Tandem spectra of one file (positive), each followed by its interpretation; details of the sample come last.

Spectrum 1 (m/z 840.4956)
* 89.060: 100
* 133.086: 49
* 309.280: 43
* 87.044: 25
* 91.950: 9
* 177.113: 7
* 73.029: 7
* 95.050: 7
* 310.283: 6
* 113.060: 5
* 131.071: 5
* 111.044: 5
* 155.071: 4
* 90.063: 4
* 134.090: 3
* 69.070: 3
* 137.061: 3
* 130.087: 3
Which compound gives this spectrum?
Fragments with one fitting formula: 89.060 C4H9O2+, 87.044 C4H7O2+, 73.029 C3H5O2+. Possible markers: 89.060 (polyethylene glycol unit). The spectrum may be mixed. Observed at 210 s. Energy setting: 27.5.

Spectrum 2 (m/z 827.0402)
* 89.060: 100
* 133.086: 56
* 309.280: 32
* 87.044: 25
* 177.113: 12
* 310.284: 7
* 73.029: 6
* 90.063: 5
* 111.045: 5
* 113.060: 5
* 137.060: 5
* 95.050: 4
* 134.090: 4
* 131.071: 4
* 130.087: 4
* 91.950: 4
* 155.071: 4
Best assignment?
Fragments with one fitting formula: 89.060 C4H9O2+, 87.044 C4H7O2+, 73.029 C3H5O2+. Possible markers: 89.060 (polyethylene glycol unit). The spectrum may be mixed. Observed at 204 s. Energy setting: 27.5.

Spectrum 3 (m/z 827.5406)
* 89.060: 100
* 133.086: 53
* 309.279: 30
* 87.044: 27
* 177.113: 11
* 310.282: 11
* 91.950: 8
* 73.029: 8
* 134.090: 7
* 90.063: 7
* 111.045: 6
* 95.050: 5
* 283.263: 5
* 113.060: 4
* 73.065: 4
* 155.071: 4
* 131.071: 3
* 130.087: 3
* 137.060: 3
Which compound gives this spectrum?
Fragments with one fitting formula: 89.060 C4H9O2+, 87.044 C4H7O2+, 73.029 C3H5O2+. Possible markers: 89.060 (polyethylene glycol unit). Observed at 204 s. Energy setting: 27.5.

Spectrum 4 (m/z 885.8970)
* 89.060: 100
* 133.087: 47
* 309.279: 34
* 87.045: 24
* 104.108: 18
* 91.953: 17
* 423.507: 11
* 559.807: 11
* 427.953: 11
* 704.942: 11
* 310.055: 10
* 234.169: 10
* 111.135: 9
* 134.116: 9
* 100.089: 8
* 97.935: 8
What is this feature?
Fragments with one fitting formula: 104.108 C5H14NO+, 89.060 C4H9O2+, 87.045 C4H7O2+. Possible markers: 104.108 (choline), 89.060 (polyethylene glycol unit). Observed at 205 s. Energy setting: 27.5.

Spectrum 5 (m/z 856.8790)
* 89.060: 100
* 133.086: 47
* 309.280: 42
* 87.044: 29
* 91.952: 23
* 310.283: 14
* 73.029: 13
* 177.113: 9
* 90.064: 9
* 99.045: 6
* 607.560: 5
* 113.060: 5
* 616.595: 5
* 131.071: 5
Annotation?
Fragments with one fitting formula: 89.060 C4H9O2+, 87.044 C4H7O2+, 73.029 C3H5O2+. Possible markers: 89.060 (polyethylene glycol unit). Observed at 200 s. Energy setting: 27.5.

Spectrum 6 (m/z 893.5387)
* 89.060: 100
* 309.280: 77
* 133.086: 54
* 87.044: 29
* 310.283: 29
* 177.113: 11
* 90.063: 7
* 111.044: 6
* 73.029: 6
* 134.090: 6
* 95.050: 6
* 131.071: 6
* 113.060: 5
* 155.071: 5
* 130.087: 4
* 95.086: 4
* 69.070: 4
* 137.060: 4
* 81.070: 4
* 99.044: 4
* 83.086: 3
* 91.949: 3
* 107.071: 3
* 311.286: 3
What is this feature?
Fragments with one fitting formula: 89.060 C4H9O2+, 87.044 C4H7O2+, 73.029 C3H5O2+. Possible markers: 89.060 (polyethylene glycol unit). The spectrum may be mixed. Observed at 210 s. Energy setting: 27.5.

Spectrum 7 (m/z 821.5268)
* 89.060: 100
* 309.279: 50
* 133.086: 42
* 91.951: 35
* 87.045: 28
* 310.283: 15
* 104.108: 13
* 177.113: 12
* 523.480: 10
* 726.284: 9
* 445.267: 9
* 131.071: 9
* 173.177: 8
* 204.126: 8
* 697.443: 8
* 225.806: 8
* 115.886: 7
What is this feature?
Fragments with one fitting formula: 173.177 C8H21N4+, 131.071 C6H11O3+, 104.108 C5H14NO+, 89.060 C4H9O2+, 87.045 C4H7O2+. Possible markers: 89.060 (polyethylene glycol unit). Observed at 202 s. Energy setting: 27.5.

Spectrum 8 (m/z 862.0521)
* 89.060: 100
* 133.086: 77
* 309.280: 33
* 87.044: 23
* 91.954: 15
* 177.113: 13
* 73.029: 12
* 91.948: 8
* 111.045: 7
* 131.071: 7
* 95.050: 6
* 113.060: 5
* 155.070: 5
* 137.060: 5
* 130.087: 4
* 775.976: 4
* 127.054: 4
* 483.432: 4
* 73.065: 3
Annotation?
Fragments with one fitting formula: 89.060 C4H9O2+, 87.044 C4H7O2+, 73.029 C3H5O2+. Possible markers: 89.060 (polyethylene glycol unit). Observed at 202 s. Energy setting: 27.5.

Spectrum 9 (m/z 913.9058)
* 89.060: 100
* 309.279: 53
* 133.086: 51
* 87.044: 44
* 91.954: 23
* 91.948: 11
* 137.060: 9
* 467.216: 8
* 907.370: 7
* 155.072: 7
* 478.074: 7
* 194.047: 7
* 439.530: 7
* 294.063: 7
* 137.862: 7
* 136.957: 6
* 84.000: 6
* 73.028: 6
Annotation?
Fragments with one fitting formula: 89.060 C4H9O2+, 87.044 C4H7O2+, 73.028 C3H5O2+. Possible markers: 89.060 (polyethylene glycol unit). The spectrum may be mixed. Observed at 202 s. Energy setting: 27.5.

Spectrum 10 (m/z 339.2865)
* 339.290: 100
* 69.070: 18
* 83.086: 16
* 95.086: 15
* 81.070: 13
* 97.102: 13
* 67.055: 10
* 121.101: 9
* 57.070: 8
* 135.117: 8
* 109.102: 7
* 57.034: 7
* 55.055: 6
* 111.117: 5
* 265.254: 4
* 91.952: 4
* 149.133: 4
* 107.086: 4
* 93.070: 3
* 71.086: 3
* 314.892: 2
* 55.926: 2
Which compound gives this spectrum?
Best ion formula, uncertain: C21H39O3+. Class: Glycerolipids. This scan alone may not settle the call. Observed at 205 s. Energy setting: 27.5.
Assigned peaks: 339.290 C21H39O3+ (precursor); 265.254 C18H33O+ loss of C3H6O2; 149.133 C11H17+; 135.117 C10H15+; 121.101 C9H13+; 111.117 C8H15+; 109.102 C8H13+; 107.086 C8H11+; 97.102 C7H13+; 95.086 C7H11+; 93.070 C7H9+; 83.086 C6H11+; 81.070 C6H9+; 71.086 C5H11+; 69.070 C5H9+; 67.055 C5H7+; 57.070 C4H9+; 57.034 C3H5O+; 55.055 C4H7+

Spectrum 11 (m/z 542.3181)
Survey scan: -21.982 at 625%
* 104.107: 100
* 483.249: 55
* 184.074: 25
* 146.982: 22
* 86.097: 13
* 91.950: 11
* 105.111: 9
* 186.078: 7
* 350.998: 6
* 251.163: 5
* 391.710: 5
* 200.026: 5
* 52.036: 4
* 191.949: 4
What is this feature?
C26H50NNaO7P+; most likely C26H50NO7P as [M+Na]+. No structure assigned. Class: Glycerophospholipids. Observed at 210 s. Energy setting: 27.5.
Assigned peaks: 483.249 C23H41NaO7P+ loss of C3H9N; 251.163 C13H24NaO3+; 146.982 C2H5NaO4P+; 104.107 C5H14NO+; 86.097 C5H12N+

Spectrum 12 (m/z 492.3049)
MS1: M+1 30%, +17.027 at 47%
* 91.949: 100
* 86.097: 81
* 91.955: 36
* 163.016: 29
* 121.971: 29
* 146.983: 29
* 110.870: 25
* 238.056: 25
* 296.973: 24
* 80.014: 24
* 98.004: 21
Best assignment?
Fragments with one fitting formula: 86.097 C5H12N+, 80.014 C4H2NO+. Possible markers: 86.097 (leucine or isoleucine immonium). Observed at 210 s. Energy setting: 27.5.

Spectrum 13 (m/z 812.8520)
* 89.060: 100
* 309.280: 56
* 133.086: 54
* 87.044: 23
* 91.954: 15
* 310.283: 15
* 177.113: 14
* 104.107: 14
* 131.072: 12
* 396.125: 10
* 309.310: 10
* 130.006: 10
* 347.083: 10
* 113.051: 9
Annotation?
Fragments with one fitting formula: 104.107 C5H14NO+, 89.060 C4H9O2+, 87.044 C4H7O2+. Possible markers: 89.060 (polyethylene glycol unit). Observed at 202 s. Energy setting: 27.5.

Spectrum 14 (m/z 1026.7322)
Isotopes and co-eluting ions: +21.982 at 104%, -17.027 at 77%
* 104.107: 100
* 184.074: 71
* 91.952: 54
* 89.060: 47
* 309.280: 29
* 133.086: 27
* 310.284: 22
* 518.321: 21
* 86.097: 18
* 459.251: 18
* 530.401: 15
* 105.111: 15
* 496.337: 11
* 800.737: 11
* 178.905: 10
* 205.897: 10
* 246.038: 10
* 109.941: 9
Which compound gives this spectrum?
Fragments with one fitting formula: 104.107 C5H14NO+, 89.060 C4H9O2+, 86.097 C5H12N+. Possible markers: 104.107 (choline), 89.060 (polyethylene glycol unit). Observed at 202 s. Energy setting: 27.5.

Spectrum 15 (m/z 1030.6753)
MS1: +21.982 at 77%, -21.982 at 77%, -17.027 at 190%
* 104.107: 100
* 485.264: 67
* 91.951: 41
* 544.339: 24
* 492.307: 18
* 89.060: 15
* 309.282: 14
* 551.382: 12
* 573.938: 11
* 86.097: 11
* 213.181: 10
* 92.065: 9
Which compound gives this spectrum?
Best ion formula, uncertain: C48H103N3NaO14P2+. This ion alone may not settle the call. Observed at 205 s. Energy setting: 27.5.
Assigned peaks: 309.282 C20H37O2+; 104.107 C5H14NO+; 86.097 C5H12N+

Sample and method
Organism or sample type: Mus musculus
Acquired on: Thermo Q Exactive Orbitrap
Treatment: dimethyl fumarate
Material: blood plasma
Medium: control diet
Sample metadata: diet: ctrl
Title: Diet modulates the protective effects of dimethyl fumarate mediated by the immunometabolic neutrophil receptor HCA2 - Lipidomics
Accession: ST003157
